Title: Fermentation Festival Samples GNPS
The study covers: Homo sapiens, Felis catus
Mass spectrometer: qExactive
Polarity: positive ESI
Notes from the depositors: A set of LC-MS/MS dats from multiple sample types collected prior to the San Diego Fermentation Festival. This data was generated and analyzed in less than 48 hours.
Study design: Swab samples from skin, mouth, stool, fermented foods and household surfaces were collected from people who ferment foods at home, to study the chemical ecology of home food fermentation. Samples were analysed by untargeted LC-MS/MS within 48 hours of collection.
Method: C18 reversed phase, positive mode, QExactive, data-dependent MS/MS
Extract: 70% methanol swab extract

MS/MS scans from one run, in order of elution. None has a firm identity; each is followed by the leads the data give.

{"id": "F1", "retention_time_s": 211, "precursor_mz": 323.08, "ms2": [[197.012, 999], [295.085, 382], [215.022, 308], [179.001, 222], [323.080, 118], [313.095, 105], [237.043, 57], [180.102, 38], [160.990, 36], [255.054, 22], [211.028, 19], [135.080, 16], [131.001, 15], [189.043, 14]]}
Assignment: Reads as metal adduct ion. Confidence 0.71.

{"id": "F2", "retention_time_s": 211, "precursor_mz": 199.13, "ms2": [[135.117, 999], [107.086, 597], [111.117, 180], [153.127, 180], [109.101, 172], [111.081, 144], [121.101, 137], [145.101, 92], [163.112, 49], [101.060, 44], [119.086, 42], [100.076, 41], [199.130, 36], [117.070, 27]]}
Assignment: No formula scored well. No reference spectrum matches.

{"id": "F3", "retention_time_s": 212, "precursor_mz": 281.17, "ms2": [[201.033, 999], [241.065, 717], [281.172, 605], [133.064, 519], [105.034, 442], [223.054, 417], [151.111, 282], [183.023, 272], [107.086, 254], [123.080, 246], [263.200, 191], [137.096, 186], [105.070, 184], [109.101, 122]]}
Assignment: Fragments with one fitting formula: 137.096 C9H13O+, 123.080 C8H11O+, 109.101 C8H13+, 107.086 C8H11+, 105.070 C8H9+. No formula scored well. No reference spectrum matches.

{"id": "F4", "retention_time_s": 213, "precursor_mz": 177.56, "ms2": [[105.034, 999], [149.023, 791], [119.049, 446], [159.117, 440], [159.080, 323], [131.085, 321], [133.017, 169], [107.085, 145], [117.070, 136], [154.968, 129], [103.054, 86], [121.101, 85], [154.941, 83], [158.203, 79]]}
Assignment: No formula scored well. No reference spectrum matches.

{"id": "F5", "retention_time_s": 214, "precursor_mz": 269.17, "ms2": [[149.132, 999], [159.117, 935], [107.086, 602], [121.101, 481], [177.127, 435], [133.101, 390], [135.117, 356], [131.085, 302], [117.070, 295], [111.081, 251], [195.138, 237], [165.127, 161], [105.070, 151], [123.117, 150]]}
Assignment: Fragments with one fitting formula: 135.117 C10H15+, 133.101 C10H13+, 123.117 C9H15+, 121.101 C9H13+, 111.081 C7H11O+, 107.086 C8H11+, 105.070 C8H9+. No formula scored well. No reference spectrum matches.

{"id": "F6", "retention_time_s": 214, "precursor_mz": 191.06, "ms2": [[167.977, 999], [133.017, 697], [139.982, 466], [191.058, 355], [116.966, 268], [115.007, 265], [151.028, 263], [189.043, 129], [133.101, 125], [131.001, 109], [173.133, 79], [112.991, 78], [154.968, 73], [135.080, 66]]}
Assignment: No formula scored well. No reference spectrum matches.

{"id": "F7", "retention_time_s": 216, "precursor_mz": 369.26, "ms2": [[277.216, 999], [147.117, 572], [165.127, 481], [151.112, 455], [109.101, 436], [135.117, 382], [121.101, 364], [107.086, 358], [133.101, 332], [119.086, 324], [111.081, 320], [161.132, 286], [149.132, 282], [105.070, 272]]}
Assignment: Fragments with one fitting formula: 165.127 C11H17O+, 151.112 C10H15O+, 147.117 C11H15+, 135.117 C10H15+, 133.101 C10H13+, 121.101 C9H13+, 109.101 C8H13+, 107.086 C8H11+. No formula scored well. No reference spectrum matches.

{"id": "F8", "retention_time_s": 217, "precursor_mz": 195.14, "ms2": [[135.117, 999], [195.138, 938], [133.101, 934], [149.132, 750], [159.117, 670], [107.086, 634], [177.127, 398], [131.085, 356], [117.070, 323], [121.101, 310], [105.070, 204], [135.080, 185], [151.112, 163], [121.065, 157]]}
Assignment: Fragments with one fitting formula: 121.065 C8H9O+, 107.086 C8H11+, 105.070 C8H9+. No formula scored well. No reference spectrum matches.
